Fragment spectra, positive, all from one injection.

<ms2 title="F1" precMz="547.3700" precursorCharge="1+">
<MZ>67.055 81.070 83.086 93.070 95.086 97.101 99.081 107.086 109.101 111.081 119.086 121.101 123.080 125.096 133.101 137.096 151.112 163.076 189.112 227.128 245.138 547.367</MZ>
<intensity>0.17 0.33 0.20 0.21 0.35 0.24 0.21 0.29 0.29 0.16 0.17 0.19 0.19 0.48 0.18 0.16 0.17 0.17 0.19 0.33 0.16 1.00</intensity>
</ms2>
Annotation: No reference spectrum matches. Formula: undetermined. Fragments with one fitting formula: 119.086 C9H11+, 109.101 C8H13+, 107.086 C8H11+, 97.101 C7H13+, 95.086 C7H11+, 93.070 C7H9+, 83.086 C6H11+, 81.070 C6H9+, 67.055 C5H7+. It comes off at 234 s.

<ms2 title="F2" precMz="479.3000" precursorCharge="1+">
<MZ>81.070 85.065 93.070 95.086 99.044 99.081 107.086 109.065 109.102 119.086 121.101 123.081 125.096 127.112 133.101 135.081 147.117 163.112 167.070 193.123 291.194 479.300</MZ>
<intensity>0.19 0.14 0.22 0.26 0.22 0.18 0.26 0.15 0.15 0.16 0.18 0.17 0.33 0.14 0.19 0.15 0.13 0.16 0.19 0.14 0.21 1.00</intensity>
<ion>"C6H9+" "C5H9O+" "C7H9+" "C7H11+" "C5H7O2+" "C6H11O+" "C8H11+" "C7H9O+" "C8H13+" "C9H11+" "" "" "" "C8H15O+" "" "" "C11H15+" "C11H15O+" "C9H11O3+" "C12H17O2+" "C18H27O3+" "C27H43O7+ precursor"</ion>
</ms2>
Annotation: Best ion formula, uncertain: C27H43O7+. Another ion of the same compound would help confirm this. Confidence 0.78. It comes off at 236 s.

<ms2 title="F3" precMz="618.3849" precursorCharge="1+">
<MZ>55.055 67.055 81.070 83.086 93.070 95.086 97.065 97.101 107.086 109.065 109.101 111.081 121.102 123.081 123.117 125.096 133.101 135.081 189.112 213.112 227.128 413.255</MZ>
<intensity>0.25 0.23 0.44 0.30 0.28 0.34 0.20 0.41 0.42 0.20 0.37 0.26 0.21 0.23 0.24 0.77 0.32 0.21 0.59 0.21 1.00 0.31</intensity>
<ion>"C4H7+" "C5H7+" "C6H9+" "C6H11+" "C7H9+" "C7H11+" "C6H9O+" "C7H13+" "C8H11+" "C7H9O+" "C8H13+" "C7H11O+" "" "" "C9H15+" "" "" "" "C9H17O4+" "C11H17O4+" "C12H19O4+" "C22H37O7+"</ion>
</ms2>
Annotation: Best ion formula, uncertain: C31H56NO11+. It comes off at 233 s.

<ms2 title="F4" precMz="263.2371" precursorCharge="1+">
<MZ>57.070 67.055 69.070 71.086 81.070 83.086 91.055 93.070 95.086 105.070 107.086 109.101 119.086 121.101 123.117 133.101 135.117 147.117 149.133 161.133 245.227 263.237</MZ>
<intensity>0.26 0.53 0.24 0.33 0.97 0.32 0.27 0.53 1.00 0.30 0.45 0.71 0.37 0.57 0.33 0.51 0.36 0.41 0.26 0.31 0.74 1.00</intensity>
<ion>"C4H9+" "C5H7+" "C5H9+" "C5H11+" "C6H9+" "C6H11+" "C7H7+" "C7H9+" "C7H11+" "C8H9+" "C8H11+" "C8H13+" "C9H11+" "" "C9H15+" "" "C10H15+" "C11H15+" "C11H17+" "C12H17+" "C18H29+" "C18H31O+ precursor"</ion>
</ms2>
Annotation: The ion is C18H31O+. Likely class: Fatty Acyls. Confidence 1.00. It comes off at 234 s.

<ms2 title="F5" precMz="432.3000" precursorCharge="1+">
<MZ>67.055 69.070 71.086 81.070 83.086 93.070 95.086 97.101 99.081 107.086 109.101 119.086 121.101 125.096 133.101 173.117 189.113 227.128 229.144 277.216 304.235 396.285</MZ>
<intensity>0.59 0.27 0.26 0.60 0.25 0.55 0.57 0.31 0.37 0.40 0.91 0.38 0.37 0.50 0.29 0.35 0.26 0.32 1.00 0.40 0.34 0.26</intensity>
<ion>"C5H7+" "C5H9+" "C5H11+" "C6H9+" "C6H11+" "C7H9+" "C7H11+" "C7H13+" "C6H11O+" "C8H11+" "C8H13+" "C9H11+" "" "" "" "C9H17O3+" "C9H17O4+" "C12H19O4+" "C12H21O4+" "" "" ""</ion>
</ms2>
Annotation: Best ion formula, uncertain: C22H42NO7+. This scan alone may not settle the call. Confidence 0.61. It comes off at 233 s.

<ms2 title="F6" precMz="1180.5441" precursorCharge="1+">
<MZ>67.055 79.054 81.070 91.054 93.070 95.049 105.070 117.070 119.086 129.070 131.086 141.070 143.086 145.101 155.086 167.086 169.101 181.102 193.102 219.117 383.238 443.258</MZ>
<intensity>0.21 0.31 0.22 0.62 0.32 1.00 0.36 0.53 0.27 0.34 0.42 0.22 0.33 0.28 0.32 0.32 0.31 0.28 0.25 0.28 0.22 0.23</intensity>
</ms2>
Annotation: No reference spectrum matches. Formula: undetermined. Fragments with one fitting formula: 155.086 C12H11+, 145.101 C11H13+, 143.086 C11H11+, 141.070 C11H9+, 131.086 C10H11+, 119.086 C9H11+, 117.070 C9H9+, 105.070 C8H9+, 93.070 C7H9+, 91.054 C7H7+, 81.070 C6H9+, 79.054 C6H7+, 67.055 C5H7+. Commonly read as 91.054 (benzyl or tropylium), though other structures fit. It comes off at 233 s.

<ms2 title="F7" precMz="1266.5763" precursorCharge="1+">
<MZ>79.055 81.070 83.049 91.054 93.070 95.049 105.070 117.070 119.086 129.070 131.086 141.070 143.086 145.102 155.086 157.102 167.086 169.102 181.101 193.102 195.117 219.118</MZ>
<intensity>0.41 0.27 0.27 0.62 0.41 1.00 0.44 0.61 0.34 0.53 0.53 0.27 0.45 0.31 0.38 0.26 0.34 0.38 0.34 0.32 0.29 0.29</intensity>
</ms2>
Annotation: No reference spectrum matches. Formula: undetermined. Fragments with one fitting formula: 157.102 C12H13+, 145.102 C11H13+, 143.086 C11H11+, 141.070 C11H9+, 131.086 C10H11+, 129.070 C10H9+, 119.086 C9H11+, 117.070 C9H9+, 105.070 C8H9+, 93.070 C7H9+, 91.054 C7H7+, 81.070 C6H9+, 79.055 C6H7+. Commonly read as 91.054 (benzyl or tropylium), though other structures fit. It comes off at 237 s.

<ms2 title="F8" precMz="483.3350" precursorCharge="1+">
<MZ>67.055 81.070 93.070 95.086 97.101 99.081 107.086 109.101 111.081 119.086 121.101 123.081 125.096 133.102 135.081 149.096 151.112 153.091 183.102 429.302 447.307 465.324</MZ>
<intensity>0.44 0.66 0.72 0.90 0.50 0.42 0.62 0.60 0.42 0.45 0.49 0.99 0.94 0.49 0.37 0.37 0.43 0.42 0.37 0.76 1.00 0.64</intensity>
<ion>"C5H7+" "C6H9+" "C7H9+" "C7H11+" "C7H13+" "C6H11O+" "C8H11+" "C8H13+" "C7H11O+" "C9H11+" "" "" "" "" "" "" "C10H15O+" "C9H13O2+" "C10H15O3+" "C27H41O4+" "C27H43O5+" "C27H45O6+"</ion>
</ms2>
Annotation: Best ion formula, uncertain: C27H47O7+. This scan alone may not settle the call. Confidence 0.90. It comes off at 235 s.

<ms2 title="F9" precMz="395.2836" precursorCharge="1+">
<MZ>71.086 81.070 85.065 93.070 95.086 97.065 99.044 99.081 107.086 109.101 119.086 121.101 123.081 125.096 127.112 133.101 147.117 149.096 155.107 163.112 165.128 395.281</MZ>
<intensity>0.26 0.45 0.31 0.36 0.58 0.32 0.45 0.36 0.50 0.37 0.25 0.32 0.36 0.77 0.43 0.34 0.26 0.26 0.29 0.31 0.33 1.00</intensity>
<ion>"C5H11+" "C6H9+" "C5H9O+" "C7H9+" "C7H11+" "C6H9O+" "C5H7O2+" "C6H11O+" "C8H11+" "C8H13+" "C9H11+" "" "" "" "C8H15O+" "" "C11H15+" "" "C9H15O2+" "C11H15O+" "C11H17O+" "C23H39O5+ precursor"</ion>
</ms2>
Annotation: Best ion formula, uncertain: C23H39O5+. Confidence 0.75. It comes off at 237 s.

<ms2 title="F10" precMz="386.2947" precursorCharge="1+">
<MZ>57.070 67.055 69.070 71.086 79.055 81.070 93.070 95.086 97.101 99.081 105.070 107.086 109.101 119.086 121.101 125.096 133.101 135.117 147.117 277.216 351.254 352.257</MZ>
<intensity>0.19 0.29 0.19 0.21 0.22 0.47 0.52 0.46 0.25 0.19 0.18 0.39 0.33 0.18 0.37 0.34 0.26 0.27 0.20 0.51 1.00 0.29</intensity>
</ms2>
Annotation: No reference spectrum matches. Formula: undetermined. Fragments with one fitting formula: 147.117 C11H15+, 135.117 C10H15+, 119.086 C9H11+, 109.101 C8H13+, 107.086 C8H11+, 105.070 C8H9+, 97.101 C7H13+, 95.086 C7H11+, 93.070 C7H9+, 81.070 C6H9+, 79.055 C6H7+, 71.086 C5H11+, 69.070 C5H9+, 67.055 C5H7+, 57.070 C4H9+. It comes off at 237 s.

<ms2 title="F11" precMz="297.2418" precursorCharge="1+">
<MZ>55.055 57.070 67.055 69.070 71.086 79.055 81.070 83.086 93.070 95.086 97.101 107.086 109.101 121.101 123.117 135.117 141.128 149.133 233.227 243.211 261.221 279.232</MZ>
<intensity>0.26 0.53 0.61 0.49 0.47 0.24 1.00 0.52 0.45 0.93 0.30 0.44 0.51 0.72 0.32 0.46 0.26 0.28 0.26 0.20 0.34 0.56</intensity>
<ion>"C4H7+" "C4H9+" "C5H7+" "C5H9+" "C5H11+" "C6H7+" "C6H9+" "C6H11+" "C7H9+" "C7H11+" "C7H13+" "C8H11+" "C8H13+" "" "C9H15+" "C10H15+" "C9H17O+" "C11H17+" "C17H29+" "C18H27+" "C18H29O+" "C18H31O2+"</ion>
</ms2>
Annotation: Tentatively the lipid FA 18:1;O2 (C18H34O4, [M+H-H2O]+). Confidence 0.54. It comes off at 236 s.

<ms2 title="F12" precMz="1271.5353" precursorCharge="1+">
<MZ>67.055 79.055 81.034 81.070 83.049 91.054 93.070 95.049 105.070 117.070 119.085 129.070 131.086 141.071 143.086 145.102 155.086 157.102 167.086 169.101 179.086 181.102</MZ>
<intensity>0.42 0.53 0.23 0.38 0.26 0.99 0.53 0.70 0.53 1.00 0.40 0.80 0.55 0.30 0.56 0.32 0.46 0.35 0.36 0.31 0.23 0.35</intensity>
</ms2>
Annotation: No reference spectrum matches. Formula: undetermined. Fragments with one fitting formula: 157.102 C12H13+, 155.086 C12H11+, 145.102 C11H13+, 143.086 C11H11+, 141.071 C11H9+, 129.070 C10H9+, 117.070 C9H9+, 105.070 C8H9+, 93.070 C7H9+, 91.054 C7H7+, 81.070 C6H9+, 79.055 C6H7+, 67.055 C5H7+. Commonly read as 91.054 (benzyl or tropylium), though other structures fit. It comes off at 237 s.

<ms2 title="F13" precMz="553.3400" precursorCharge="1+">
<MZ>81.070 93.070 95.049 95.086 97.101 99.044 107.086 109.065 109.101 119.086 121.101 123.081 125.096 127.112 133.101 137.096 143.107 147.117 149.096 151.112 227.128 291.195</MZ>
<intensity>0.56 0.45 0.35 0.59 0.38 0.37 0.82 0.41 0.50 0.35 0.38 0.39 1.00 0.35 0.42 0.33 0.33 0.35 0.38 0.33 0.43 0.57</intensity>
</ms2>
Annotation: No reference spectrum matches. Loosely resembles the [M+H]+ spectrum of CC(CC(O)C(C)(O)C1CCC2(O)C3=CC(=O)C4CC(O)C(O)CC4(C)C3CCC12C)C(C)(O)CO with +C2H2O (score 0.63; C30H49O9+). Formula candidates: C30H49O9+ (score 0.10, explains 100%). Fragments with one fitting formula: 147.117 C11H15+, 119.086 C9H11+, 109.101 C8H13+, 107.086 C8H11+, 97.101 C7H13+, 95.086 C7H11+, 93.070 C7H9+, 81.070 C6H9+. It comes off at 234 s.

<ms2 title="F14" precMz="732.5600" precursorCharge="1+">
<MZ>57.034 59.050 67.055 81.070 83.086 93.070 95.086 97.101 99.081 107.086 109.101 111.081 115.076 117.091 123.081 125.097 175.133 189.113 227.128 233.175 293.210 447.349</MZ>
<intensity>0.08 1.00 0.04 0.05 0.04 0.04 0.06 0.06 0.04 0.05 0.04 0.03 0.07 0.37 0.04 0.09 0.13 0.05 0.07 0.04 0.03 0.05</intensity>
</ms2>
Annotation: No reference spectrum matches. Formula candidates: C40H78NO10+ (score 0.21, explains 96%). Fragments with one fitting formula: 97.101 C7H13+, 95.086 C7H11+, 81.070 C6H9+, 59.050 C3H7O+, 57.034 C3H5O+. It comes off at 235 s.

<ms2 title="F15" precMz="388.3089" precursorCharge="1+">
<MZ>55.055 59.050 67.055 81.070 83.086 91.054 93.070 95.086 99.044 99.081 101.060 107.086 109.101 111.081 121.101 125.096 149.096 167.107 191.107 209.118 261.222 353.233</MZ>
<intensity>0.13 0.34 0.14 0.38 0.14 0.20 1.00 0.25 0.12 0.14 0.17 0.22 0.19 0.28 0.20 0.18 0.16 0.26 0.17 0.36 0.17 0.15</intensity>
<ion>"C4H7+" "C3H7O+" "C5H7+" "C6H9+" "C6H11+" "C7H7+" "C7H9+" "C7H11+" "C5H7O2+" "C6H11O+" "C5H9O2+" "C8H11+" "C8H13+" "C7H11O+" "" "" "" "C10H15O2+" "C12H15O2+" "C12H17O3+" "C18H29O+" ""</ion>
</ms2>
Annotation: Ion C21H42NO5+, likely [M+NH4]+ of C21H38O5; structure open. This scan alone may not settle the call. Confidence 0.78. It comes off at 233 s.

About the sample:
Organism or sample type: Homo sapiens
Instrument: Q Exactive
Study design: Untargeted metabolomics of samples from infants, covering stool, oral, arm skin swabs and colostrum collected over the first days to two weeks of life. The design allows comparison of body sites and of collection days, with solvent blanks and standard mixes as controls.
Extract: ethanol-water (9:1)
Time: day 7
Material: arm skin swab
Method: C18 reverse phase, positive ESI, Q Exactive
